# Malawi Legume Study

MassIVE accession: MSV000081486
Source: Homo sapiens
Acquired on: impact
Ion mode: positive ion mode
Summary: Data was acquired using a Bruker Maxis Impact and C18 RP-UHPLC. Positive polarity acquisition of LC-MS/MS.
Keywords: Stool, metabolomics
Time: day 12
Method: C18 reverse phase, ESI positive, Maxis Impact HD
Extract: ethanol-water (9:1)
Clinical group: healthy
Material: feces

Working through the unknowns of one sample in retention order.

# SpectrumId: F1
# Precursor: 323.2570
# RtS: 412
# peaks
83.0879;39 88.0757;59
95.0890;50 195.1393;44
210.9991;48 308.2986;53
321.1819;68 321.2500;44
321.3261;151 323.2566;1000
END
Tentative composition C20H35O3+. A better scan would help confirm this.

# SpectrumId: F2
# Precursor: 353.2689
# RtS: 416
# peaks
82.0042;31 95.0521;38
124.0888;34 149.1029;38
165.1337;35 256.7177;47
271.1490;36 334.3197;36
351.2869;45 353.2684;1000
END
Composition C21H37O4+; not identified further. A better scan would help confirm this.

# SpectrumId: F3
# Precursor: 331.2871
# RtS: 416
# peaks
81.0714;252 83.0845;214[C6H11+]
85.1011;238[C6H13+] 95.0871;238
97.1024;248[C7H13+] 149.0631;234
239.2386;925[C16H31O+] 240.2420;232
313.2759;1000[C19H37O3+] 314.2770;185
END
C19H39O4+; most likely C19H38O4 as [M+H]+. No structure assigned. Estimated probability 0.79.

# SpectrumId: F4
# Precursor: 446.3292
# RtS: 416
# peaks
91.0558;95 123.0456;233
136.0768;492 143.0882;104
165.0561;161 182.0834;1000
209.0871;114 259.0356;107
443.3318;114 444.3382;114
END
Tentative composition C27H44NO4+. Some main peaks are unassigned, so the spectrum may be mixed.

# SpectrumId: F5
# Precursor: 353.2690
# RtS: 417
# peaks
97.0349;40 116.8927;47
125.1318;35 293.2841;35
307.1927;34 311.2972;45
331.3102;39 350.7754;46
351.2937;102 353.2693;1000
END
Tentative composition C21H37O4+. A better scan would help confirm this.

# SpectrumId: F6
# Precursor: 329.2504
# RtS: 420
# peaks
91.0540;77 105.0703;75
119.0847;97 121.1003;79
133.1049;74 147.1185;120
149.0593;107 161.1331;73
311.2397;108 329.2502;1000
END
Tentative composition C22H33O2+.

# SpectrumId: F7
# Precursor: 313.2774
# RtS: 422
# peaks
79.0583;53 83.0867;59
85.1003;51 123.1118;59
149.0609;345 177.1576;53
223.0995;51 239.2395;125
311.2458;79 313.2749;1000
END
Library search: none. No formula scored well. Low-mass fragments fit 85.1003 C6H13+, 83.0867 C6H11+.

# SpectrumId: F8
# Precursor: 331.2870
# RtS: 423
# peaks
81.0700;205[C6H9+] 85.1011;332[C6H13+]
95.0861;281[C7H11+] 123.1196;180
149.0617;709 239.2377;964[C16H31O+]
240.2393;253 313.2761;1000[C19H37O3+]
314.2744;349 329.2522;673
END
A weak lead: MG 16:0, C19H38O4, [M+H]+. Estimated probability 0.63.

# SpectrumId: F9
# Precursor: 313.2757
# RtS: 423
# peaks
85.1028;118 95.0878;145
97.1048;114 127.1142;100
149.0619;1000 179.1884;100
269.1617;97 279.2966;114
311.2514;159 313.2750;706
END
Composition C19H37O3+; not identified further. A better scan would help confirm this. Some main peaks are unassigned, so the spectrum may be mixed.

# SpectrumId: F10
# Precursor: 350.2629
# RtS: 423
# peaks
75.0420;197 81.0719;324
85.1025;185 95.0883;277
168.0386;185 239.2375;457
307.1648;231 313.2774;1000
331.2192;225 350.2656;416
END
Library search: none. No formula scored well. Low-mass fragments fit 85.1025 C6H13+.

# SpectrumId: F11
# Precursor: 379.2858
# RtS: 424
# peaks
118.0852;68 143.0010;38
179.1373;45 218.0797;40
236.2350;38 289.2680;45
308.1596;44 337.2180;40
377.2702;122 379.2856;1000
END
Tentative composition C23H39O4+. A better scan would help confirm this.

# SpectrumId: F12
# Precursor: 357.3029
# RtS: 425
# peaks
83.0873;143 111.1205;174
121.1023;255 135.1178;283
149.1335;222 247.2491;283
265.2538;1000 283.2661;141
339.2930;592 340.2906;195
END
Composition C21H41O4+; not identified further. A better scan would help confirm this.

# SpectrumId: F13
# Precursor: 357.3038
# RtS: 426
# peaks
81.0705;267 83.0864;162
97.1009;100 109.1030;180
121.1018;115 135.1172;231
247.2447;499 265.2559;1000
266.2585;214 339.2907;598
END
Composition C21H41O4+; not identified further.

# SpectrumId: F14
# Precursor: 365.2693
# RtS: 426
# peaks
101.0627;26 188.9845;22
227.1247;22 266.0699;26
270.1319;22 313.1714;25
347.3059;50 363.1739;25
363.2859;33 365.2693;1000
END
Tentative composition C22H37O4+. A better scan would help confirm this.

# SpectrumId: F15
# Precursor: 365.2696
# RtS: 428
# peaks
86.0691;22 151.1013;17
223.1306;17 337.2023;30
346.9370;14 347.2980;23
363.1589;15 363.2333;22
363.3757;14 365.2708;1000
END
Tentative composition C22H37O4+. A better scan would help confirm this.

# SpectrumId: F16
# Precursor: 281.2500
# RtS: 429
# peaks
81.0702;316[C6H9+] 83.0861;501[C6H11+]
95.0879;302 97.1011;476[C7H13+]
109.1010;270[C8H13+] 111.1188;529
125.1014;334 245.2275;585[C18H29+]
263.2390;1000[C18H31O+] 281.2479;281[C18H33O2+ precursor]
END
C18H33O2+; most likely C18H32O2 as [M+H]+. No structure assigned. Estimated probability 0.82.

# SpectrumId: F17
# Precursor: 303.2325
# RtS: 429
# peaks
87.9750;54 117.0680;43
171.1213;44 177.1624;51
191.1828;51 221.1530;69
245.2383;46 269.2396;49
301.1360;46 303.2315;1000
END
Tentative composition C20H31O2+.

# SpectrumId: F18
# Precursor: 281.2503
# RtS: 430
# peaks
81.0709;244[C6H9+] 83.0865;660[C6H11+]
97.1020;564[C7H13+] 111.1169;460[C8H15+]
135.1179;213[C10H15+] 179.1421;283[C12H19O+]
245.2290;693 246.2309;212
263.2384;1000[C18H31O+] 264.2463;241
END
A weak lead: FA 18:2, C18H32O2, [M+H]+. Estimated probability 0.55.

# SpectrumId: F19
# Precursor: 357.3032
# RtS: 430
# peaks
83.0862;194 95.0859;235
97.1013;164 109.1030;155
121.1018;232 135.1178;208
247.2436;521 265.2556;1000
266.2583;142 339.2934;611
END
Tentative composition C21H41O4+. A better scan would help confirm this.

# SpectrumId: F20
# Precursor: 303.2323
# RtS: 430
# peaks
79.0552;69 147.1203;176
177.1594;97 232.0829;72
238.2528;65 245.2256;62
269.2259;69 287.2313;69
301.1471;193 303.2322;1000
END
Tentative composition C20H31O2+. A better scan would help confirm this.

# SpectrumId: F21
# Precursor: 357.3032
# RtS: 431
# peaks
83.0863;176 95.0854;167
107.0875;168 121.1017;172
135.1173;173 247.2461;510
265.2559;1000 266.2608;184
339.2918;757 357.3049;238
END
Composition C21H41O4+; not identified further.

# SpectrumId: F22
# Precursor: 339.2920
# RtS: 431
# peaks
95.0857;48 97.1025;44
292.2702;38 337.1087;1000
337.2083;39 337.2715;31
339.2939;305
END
Composition C21H39O3+; not identified further. A better scan would help confirm this. Some main peaks are unassigned, so the spectrum may be mixed.

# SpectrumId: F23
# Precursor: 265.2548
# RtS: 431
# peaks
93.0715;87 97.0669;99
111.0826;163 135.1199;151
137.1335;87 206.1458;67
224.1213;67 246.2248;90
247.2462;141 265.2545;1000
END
Composition C18H33O+; not identified further. A better scan would help confirm this.

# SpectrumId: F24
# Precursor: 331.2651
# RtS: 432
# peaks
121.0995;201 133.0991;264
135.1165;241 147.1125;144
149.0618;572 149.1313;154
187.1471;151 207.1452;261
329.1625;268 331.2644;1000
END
Composition C22H35O2+; not identified further. A better scan would help confirm this. Some main peaks are unassigned, so the spectrum may be mixed.

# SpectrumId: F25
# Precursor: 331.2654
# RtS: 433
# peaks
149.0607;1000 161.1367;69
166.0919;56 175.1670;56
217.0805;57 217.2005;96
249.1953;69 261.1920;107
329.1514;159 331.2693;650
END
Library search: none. Candidate ion formulas, none certain: C22H35O2+ (score 0.26, explains 37%).

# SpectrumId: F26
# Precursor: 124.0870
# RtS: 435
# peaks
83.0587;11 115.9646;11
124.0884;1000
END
Tentative composition C6H10N3+. A better scan would help confirm this.

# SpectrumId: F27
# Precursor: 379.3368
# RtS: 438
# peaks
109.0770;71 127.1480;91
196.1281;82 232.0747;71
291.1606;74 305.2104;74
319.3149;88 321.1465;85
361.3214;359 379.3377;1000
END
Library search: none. No formula scored well. Losses from the precursor: C2H4O2 to 319.3149. Low-mass fragments fit 127.1480 C9H19+, 109.0770 C6H9N2+.

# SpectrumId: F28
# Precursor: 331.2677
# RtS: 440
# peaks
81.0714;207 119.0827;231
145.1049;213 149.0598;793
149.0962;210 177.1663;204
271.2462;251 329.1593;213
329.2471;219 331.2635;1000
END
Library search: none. Candidate ion formulas, none certain: C19H39O2S+ (score 0.23, explains 48%). Losses from the precursor: C2H4O2 to 271.2462.

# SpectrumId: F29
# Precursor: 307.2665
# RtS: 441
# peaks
81.0707;252[C6H9+] 83.0866;131[C6H11+]
95.0860;435[C7H11+] 109.1018;159[C8H13+]
123.1176;177[C9H15+] 125.1351;84
151.1482;101[C11H19+] 237.1907;127
289.2608;96 307.2646;1000[C20H35O2+ precursor]
END
C20H35O2+; most likely C20H34O2 as [M+H]+. No structure assigned. Estimated probability 0.77.

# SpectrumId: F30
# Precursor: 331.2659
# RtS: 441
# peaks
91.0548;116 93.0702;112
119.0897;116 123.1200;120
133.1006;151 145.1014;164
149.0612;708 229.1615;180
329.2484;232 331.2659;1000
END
Tentative composition C22H35O2+.
